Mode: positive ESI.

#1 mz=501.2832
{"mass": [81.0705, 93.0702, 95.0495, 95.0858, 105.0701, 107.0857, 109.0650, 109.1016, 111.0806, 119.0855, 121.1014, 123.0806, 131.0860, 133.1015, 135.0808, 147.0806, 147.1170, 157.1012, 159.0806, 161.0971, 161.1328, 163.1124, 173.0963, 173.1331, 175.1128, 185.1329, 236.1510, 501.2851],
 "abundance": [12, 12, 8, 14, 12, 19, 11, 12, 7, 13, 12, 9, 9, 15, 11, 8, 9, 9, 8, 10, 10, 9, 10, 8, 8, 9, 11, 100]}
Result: Tentative composition C27H42NaO7+. Another ion of the same compound would help confirm this. Elutes at 635 s.

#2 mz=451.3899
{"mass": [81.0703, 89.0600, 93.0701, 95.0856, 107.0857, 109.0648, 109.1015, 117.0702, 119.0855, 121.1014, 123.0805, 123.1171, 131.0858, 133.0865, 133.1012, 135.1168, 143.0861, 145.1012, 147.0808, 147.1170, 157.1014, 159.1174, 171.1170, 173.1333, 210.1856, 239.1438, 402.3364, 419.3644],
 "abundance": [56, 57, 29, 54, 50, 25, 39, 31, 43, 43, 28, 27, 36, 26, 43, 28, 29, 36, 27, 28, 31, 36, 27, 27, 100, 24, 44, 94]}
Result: Ion formula C27H51N2O3+; adduct and structure open. A better scan would help confirm this. Elutes at 639 s.

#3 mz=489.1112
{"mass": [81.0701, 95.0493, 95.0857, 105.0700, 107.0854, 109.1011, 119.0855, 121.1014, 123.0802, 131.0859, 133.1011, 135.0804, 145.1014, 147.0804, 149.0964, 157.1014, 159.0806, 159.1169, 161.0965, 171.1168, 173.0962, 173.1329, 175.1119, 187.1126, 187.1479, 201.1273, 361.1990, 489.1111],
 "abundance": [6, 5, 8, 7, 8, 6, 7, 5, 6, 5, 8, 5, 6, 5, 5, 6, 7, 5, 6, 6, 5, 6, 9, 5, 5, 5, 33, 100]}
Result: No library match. Formula: undetermined. Small ions: 133.1011 C10H13+, 107.0854 C8H11+, 95.0857 C7H11+. Elutes at 639 s.

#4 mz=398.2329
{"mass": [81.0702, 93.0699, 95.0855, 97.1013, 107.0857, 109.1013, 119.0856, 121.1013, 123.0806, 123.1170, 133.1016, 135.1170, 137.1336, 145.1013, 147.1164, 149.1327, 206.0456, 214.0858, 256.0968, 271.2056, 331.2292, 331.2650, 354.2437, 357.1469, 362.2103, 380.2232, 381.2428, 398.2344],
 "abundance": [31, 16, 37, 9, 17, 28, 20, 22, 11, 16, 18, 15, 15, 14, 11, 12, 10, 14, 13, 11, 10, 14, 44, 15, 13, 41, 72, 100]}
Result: Main product ions: 380.2232 C24H30NO3+, 354.2437 C23H32NO2+, 95.0855 C7H11+. Ion formula C24H32NO4+; adduct and structure open. Elutes at 656 s.

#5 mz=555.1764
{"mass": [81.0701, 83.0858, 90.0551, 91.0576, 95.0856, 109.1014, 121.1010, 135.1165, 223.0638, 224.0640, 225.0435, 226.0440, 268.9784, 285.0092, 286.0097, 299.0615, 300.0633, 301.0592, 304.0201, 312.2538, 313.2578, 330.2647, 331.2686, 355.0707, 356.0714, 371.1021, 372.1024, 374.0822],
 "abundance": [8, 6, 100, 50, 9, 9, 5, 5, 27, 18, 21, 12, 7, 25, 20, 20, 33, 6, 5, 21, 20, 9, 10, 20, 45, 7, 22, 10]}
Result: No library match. Formula: undetermined. Small ions: 109.1014 C8H13+, 95.0856 C7H11+, 90.0551 C3H8NO2+. Elutes at 675 s.

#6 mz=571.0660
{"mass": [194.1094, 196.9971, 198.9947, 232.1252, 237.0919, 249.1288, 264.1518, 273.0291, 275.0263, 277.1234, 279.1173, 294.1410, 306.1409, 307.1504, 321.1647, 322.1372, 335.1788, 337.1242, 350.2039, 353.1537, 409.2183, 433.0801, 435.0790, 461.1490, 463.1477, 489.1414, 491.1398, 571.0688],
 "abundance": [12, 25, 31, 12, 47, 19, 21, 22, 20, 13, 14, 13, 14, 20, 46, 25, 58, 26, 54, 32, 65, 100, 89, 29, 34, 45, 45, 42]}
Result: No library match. Formula: undetermined. Elutes at 677 s.

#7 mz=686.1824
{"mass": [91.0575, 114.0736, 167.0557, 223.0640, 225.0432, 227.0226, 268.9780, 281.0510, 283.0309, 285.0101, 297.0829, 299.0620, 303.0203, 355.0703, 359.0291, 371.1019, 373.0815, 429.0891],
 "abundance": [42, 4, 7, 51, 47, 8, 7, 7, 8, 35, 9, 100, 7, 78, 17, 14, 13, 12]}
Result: Reads as siloxane background ion. Elutes at 687 s.

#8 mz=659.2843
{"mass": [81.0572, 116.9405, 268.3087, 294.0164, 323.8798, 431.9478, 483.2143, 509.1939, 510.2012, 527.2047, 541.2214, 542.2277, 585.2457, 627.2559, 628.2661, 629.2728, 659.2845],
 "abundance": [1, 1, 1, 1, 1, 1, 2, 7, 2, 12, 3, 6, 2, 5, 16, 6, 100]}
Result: Main product ions: 629.2728 C36H38N4NaO5+, 541.2214 C32H30N4NaO3+, 527.2047 C31H28N4NaO3+, 483.2143 C29H32NaO5+. Likely formula C37H40N4O6 ([M+Na]+, ion C37H40N4NaO6+). Elutes at 710 s.
Structure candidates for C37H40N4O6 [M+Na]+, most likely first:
  19% C=CC1=C(C)C2=CC3=NC(=C(CC(=O)OC)C4=NC(=CC5=NC(=CC1=N2)C(C)=C5CC)C(C)=C4C(=O)OC)C(CCC(=O)OC)C3C
  19% C=Cc1c2[nH]c(c1C)C=C1NC(=C3c4[nH]c(c(C)c4C(=O)C3C(=O)OC)C=c3[nH]c(c(C=O)c3CC)=C2)C(CCC(=O)OCC)C1C
  62% something else

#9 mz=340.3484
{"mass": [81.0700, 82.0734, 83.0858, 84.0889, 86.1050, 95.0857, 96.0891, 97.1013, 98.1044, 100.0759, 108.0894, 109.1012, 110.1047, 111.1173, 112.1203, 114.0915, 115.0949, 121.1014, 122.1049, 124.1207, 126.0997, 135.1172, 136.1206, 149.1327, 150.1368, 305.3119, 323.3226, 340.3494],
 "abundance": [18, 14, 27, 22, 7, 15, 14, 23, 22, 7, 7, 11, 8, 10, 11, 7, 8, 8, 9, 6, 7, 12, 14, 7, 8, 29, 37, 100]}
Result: Ion formula C22H44NO+; adduct and structure open. The selected precursor is its M+2 isotope peak. Elutes at 759 s.

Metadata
Source given for the study: environmental samples
Mass spectrometer: Q Exactive
Extract: solid phase extraction (PPL), methanol
Method: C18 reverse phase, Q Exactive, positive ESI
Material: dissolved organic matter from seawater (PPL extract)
Project: Lab ETNP 2017 and 2018
MassIVE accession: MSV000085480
